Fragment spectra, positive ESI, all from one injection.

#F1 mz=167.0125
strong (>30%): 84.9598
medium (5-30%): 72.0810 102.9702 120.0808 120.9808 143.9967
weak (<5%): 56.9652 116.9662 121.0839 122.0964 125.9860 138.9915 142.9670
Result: Reads as calcium adduct ion (CaC5H7N2O2+). (p = 0.86). It comes off at 0.8 min.

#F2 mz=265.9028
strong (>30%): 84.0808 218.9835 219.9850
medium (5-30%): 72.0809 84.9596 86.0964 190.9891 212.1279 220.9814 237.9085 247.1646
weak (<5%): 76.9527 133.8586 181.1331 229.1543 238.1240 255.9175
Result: Neutral losses: CO to 237.9085. It comes off at 0.2 min.

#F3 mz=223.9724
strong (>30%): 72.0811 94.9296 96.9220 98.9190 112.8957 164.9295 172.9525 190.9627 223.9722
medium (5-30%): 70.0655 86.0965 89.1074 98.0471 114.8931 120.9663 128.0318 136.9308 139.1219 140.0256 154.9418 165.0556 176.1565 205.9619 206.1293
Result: Reads as inorganic or metal-containing ion. (p = 0.65). It comes off at 0.3 min.

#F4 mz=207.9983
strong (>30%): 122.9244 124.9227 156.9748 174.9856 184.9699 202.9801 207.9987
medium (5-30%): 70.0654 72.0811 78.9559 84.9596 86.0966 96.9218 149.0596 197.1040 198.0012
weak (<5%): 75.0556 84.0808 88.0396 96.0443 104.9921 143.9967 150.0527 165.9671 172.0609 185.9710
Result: Reads as inorganic or metal-containing ion. (p = 0.65). It comes off at 0.3 min.

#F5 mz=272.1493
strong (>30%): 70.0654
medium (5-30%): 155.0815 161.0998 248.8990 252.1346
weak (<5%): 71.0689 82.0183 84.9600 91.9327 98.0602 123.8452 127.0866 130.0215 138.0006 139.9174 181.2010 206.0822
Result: Best ion formula, uncertain: C13H22NO5+. This spectrum alone may not be enough to confirm it. (p = 0.74). It comes off at 0.9 min.
Peak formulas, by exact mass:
- 70.0654: C4H8N+

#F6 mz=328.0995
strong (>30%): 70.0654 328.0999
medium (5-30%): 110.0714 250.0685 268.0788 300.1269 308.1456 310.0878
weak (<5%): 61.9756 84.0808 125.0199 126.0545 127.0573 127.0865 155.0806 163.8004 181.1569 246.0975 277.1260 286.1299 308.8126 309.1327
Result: Neutral losses: C2H4O2 to 268.0788. Low-mass fragments fit 127.0865 C6H11N2O+, 110.0714 C5H8N3+, 70.0654 C4H8N+. Possible markers: 110.0714 (histidine immonium), 70.0654 (proline immonium). It comes off at 0.7 min.

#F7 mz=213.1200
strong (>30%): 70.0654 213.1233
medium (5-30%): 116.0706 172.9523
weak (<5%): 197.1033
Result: Low-mass fragments fit 116.0706 C5H10NO2+, 70.0654 C4H8N+. Possible markers: 70.0654 (proline immonium). It comes off at 0.3 min.

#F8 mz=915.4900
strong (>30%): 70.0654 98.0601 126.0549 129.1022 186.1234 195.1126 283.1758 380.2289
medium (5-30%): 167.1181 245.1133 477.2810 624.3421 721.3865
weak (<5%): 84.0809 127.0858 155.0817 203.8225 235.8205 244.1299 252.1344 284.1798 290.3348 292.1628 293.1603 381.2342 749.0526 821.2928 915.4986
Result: Low-mass fragments fit 167.1181 C9H15N2O+, 129.1022 C6H13N2O+, 126.0549 C6H8NO2+, 98.0601 C5H8NO+, 70.0654 C4H8N+. Possible markers: 70.0654 (proline immonium). It comes off at 0.7 min.

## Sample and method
Organism: Homo sapiens
Acquired on: Q Exactive
Preparation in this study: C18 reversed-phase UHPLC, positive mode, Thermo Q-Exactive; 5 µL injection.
Time: 16:00
Method: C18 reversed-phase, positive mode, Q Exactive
Dataset: SEED - - part 1 Jan 2018
Repository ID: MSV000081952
